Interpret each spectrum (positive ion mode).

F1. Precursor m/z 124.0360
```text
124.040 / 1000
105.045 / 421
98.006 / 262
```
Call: Ion formula probably C4H7NNaO2+. This scan alone may not settle the call. tR 7.8 min.

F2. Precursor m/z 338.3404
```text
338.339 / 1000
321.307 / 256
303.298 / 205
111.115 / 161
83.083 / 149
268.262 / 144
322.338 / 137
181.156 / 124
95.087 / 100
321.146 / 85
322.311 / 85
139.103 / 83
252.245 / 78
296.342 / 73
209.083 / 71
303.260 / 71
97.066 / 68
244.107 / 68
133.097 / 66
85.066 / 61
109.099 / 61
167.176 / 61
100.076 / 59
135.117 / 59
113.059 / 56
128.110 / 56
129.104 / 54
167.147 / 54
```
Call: Composition C22H44NO+; not identified further. This scan alone may not settle the call. tR 7.8 min.

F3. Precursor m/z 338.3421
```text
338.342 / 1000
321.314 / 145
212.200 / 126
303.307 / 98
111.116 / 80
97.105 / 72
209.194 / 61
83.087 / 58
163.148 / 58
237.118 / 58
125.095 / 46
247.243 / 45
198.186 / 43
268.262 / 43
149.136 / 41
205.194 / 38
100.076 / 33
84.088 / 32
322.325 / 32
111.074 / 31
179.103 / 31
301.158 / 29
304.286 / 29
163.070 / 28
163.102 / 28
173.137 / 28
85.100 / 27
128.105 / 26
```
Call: Main product ions: 321.314 C22H41O+, 212.200 C13H26NO+, 111.116 C8H15+. Ion C22H44NO+, likely [M+H]+ of C22H43NO; structure open. tR 7.8 min.

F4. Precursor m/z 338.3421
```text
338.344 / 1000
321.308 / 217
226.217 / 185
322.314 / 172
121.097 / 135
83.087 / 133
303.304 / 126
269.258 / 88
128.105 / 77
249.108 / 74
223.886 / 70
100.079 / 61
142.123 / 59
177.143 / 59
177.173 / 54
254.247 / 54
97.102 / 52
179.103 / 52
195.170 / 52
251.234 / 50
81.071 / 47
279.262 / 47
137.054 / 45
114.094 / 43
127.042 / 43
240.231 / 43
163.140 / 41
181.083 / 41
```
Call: Composition C22H44NO+; not identified further. This scan alone may not settle the call. tR 7.8 min.

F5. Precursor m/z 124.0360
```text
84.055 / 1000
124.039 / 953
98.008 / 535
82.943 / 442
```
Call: Ion formula probably C4H7NNaO2+. This scan alone may not settle the call. tR 7.9 min.

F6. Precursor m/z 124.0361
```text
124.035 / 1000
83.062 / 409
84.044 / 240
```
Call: Ion formula probably C4H7NNaO2+. This scan alone may not settle the call. tR 8.0 min.

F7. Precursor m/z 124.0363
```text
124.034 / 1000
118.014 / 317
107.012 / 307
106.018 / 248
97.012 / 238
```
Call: Ion formula probably C4H7NNaO2+. This scan alone may not settle the call. tR 8.0 min.

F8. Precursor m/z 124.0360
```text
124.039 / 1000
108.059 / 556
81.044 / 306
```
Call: Ion formula probably C4H7NNaO2+. This scan alone may not settle the call. tR 8.0 min.

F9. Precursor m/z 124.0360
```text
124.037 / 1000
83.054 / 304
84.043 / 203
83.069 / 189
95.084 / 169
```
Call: Ion formula probably C4H7NNaO2+. This scan alone may not settle the call. tR 8.1 min.

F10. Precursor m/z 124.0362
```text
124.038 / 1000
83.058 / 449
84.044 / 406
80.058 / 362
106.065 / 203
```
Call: Ion formula probably C4H7NNaO2+. This scan alone may not settle the call. tR 8.1 min.

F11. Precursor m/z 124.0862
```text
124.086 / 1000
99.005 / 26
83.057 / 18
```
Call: Ion formula probably C6H10N3+. This scan alone may not settle the call. tR 8.2 min.

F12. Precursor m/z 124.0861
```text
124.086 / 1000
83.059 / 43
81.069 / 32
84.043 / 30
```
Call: Ion formula probably C6H10N3+. This scan alone may not settle the call. tR 8.2 min.

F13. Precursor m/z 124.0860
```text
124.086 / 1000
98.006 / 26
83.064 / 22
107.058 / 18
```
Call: Composition C6H10N3+; not identified further. This scan alone may not settle the call. tR 8.3 min.

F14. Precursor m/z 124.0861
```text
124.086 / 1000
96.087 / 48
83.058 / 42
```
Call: Ion formula probably C6H10N3+. This scan alone may not settle the call. tR 8.4 min.

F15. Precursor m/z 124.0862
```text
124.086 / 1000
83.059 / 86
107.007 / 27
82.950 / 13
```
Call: Composition C6H10N3+; not identified further. This scan alone may not settle the call. tR 8.4 min.

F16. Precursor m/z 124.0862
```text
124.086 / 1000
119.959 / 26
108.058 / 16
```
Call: Ion formula probably C6H10N3+. This scan alone may not settle the call. tR 8.5 min.

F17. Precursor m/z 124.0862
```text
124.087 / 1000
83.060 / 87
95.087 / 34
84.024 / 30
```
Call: Composition C6H10N3+; not identified further. This scan alone may not settle the call. tR 8.6 min.

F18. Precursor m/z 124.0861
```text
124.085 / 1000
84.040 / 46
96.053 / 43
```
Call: Composition C6H10N3+; not identified further. This scan alone may not settle the call. tR 8.6 min.

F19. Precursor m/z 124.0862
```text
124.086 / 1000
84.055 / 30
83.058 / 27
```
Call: Ion formula probably C6H10N3+. This scan alone may not settle the call. tR 8.7 min.

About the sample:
Run details: a blank or control run
